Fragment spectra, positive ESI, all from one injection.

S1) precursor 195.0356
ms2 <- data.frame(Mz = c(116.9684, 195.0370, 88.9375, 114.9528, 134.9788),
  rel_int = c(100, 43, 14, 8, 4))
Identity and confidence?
Reads as inorganic or metal-containing ion. It comes off at 444 s.

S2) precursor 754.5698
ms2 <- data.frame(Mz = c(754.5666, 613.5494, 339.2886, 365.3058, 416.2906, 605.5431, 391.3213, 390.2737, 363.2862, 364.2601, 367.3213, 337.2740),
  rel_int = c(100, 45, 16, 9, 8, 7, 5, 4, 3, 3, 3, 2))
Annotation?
Unassigned. It comes off at 445 s.

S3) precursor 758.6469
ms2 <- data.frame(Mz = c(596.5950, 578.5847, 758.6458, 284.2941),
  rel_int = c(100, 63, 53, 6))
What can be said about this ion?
Likely the lipid HexCer 38:0;O2 (C44H87NO8, [M+H]+). It comes off at 455 s.
Assigned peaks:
- 284.2941 C18H38NO+
- 578.5847 C38H76NO2+ loss of C6H12O6
- 596.5950 C38H78NO3+ loss of C6H10O5
- 758.6458 C44H88NO8+ (precursor)

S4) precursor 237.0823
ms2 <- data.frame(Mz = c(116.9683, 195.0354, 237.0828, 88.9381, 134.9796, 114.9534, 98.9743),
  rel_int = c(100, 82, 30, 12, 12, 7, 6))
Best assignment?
Probably not a sample metabolite as such: calcium adduct ion, CaC8H21O3S+. It comes off at 457 s.

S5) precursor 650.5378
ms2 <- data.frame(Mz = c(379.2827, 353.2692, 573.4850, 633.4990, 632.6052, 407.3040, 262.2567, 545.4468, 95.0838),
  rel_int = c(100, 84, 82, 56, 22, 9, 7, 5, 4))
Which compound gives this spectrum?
Tentative composition C39H72NO6+. It comes off at 460 s.
Assigned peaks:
- 353.2692 C21H37O4+
- 379.2827 C23H39O4+
- 573.4850 C37H65O4+ loss of C2H7NO2

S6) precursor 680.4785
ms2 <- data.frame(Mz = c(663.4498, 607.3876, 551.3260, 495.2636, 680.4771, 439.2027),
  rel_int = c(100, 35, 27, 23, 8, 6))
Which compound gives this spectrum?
[M+NH4]+ of C42H63O4P; probably Tris(2,4-di-tert-butylphenyl)phosphate, CC(C)(C)c1ccc(OP(=O)(Oc2ccc(C(C)(C)C)cc2C(C)(C)C)Oc2ccc(C(C)(C)C)cc2C(C)(C)C)c(C(C)(C)C)c1 or a near isomer. Likely class: Organic phosphoric acids and derivatives. It comes off at 460 s.
Assigned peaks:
- 439.2027 C26H32O4P+
- 495.2636 C30H40O4P+ loss of C12H27N
- 551.3260 C34H48O4P+ loss of C8H19N
- 607.3876 C38H56O4P+ loss of C4H11N
- 663.4498 C42H64O4P+ loss of NH3
- 680.4771 C42H67NO4P+ (precursor)
Possible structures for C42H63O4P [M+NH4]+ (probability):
- Tris(2,4-di-tert-butylphenyl)phosphate, CC(C)(C)c1ccc(OP(=O)(Oc2ccc(C(C)(C)C)cc2C(C)(C)C)Oc2ccc(C(C)(C)C)cc2C(C)(C)C)c(C(C)(C)C)c1, p=0.36
- tris(3,5-ditert-butylphenyl) phosphate, CC(C)(C)c1cc(OP(=O)(Oc2cc(C(C)(C)C)cc(C(C)(C)C)c2)Oc2cc(C(C)(C)C)cc(C(C)(C)C)c2)cc(C(C)(C)C)c1, p=0.04
- none of these, p=0.60

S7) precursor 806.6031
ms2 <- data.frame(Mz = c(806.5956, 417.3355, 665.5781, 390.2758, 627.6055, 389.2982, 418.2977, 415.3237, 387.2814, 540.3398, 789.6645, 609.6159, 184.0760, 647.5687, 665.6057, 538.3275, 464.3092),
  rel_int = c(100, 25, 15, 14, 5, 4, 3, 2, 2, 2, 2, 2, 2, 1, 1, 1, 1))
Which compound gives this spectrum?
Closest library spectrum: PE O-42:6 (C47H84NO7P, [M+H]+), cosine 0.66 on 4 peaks; too weak to name it. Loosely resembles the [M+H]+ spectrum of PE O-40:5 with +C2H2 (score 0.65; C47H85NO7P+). It comes off at 460 s.

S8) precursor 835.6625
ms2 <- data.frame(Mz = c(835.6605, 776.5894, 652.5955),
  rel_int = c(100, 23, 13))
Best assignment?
C47H93N2NaO6P+; most likely C47H93N2O6P as [M+Na]+. No structure assigned. It comes off at 463 s.
Assigned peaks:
- 776.5894 C44H84NNaO6P+ loss of C3H9N
- 835.6605 C47H93N2NaO6P+ (precursor)

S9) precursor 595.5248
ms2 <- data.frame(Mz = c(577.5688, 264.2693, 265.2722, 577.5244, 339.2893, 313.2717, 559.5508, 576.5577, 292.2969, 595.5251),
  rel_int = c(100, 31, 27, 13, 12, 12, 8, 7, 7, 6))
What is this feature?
Tentative composition C37H71O5+. Some main peaks are unassigned, so the spectrum may be mixed. It comes off at 482 s.

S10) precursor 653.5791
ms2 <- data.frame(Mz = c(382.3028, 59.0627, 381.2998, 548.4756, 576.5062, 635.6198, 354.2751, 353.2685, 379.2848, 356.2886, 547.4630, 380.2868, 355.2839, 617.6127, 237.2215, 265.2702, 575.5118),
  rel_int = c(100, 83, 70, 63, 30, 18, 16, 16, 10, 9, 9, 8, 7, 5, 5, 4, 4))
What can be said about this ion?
Ion formula C39H77N2O5+; adduct and structure open. This ion alone may not settle the call. It comes off at 483 s.

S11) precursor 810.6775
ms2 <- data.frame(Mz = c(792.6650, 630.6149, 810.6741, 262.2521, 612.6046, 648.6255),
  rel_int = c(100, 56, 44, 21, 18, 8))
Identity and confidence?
Tentatively the lipid HexCer 42:2;O2 (C48H91NO8, [M+H]+). It comes off at 484 s.
Assigned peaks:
- 262.2521 C18H32N+
- 630.6149 C42H80NO2+ loss of C6H12O6
- 648.6255 C42H82NO3+ loss of C6H10O5
- 792.6650 C48H90NO7+ loss of H2O
- 810.6741 C48H92NO8+ (precursor)

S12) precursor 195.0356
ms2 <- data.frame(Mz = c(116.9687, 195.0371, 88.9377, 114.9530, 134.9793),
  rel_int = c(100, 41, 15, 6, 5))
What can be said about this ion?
Reads as inorganic or metal-containing ion. It comes off at 485 s.

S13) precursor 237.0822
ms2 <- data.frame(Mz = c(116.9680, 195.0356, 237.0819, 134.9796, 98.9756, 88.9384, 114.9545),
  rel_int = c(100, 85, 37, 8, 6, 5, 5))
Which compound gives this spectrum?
Probably not a sample metabolite as such: calcium adduct ion, CaC8H21O3S+. It comes off at 485 s.

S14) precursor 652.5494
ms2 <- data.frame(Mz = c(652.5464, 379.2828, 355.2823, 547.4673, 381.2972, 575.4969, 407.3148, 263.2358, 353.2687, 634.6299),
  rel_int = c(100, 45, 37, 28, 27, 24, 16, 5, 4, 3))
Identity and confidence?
Tentative composition C39H74NO6+. It comes off at 486 s.
Assigned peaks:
- 263.2358 C18H31O+
- 353.2687 C21H37O4+
- 355.2823 C21H39O4+
- 379.2828 C23H39O4+
- 381.2972 C23H41O4+
- 407.3148 C25H43O4+
- 652.5464 C39H74NO6+ (precursor)

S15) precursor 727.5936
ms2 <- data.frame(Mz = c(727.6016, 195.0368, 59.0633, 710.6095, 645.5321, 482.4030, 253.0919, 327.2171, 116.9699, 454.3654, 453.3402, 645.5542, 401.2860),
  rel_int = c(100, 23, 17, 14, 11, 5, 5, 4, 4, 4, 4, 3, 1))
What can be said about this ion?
Ion formula C45H79N2O5+; adduct and structure open. This ion alone may not settle the call. It comes off at 486 s.

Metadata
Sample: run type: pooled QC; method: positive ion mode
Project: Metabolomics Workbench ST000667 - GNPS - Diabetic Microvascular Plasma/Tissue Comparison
